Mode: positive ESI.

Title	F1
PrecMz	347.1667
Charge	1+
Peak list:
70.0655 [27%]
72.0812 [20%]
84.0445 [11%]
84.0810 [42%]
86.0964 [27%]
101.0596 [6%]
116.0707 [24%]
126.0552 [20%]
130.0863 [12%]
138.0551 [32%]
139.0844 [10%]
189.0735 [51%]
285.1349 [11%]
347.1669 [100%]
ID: By mass alone: 116.0707 C5H10NO2+, 86.0964 C5H12N+, 84.0810 C5H10N+, 84.0445 C4H6NO+, 72.0812 C4H10N+, 70.0655 C4H8N+. No formula scored well. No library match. Retention time: 1.1 min.

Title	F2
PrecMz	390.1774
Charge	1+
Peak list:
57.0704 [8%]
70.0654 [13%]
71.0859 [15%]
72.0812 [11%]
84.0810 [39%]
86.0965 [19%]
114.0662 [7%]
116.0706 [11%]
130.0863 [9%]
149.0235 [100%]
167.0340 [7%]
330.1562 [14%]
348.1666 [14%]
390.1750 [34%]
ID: Neutral losses: C2H2O to 348.1666, C2H4O2 to 330.1562. By mass alone: 116.0706 C5H10NO2+, 86.0965 C5H12N+, 84.0810 C5H10N+, 72.0812 C4H10N+, 71.0859 C5H11+, 70.0654 C4H8N+, 57.0704 C4H9+. No formula scored well. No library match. Retention time: 1.1 min.

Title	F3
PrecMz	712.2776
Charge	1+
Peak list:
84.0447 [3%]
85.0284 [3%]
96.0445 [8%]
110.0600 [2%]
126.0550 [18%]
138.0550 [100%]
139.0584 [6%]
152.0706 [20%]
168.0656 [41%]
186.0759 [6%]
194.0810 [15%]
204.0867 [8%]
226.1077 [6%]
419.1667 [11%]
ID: Likely formula C28H45N3O18 ([M+H]+, ion C28H46N3O18+). Retention time: 1.1 min.
Annotated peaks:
- m/z 96.0445 C5H6NO+
- m/z 126.0550 C6H8NO2+
- m/z 138.0550 C7H8NO2+
- m/z 152.0706 C8H10NO2+
- m/z 168.0656 C8H10NO3+
- m/z 186.0759 C8H12NO4+
- m/z 194.0810 C10H12NO3+
- m/z 204.0867 C8H14NO5+
- m/z 226.1077 C11H16NO4+
- m/z 419.1667 C17H27N2O10+

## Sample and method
Species: Mus musculus
Mass spectrometer: Q Exactive
Study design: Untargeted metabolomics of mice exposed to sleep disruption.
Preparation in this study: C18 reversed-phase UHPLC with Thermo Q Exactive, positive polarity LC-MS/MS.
Strain: C57BL/6N
Treatment: sleep disruption (group not specified)
Method: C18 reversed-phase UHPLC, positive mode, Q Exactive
Project: ONR MouseStudy
Tags: Sleep disruption
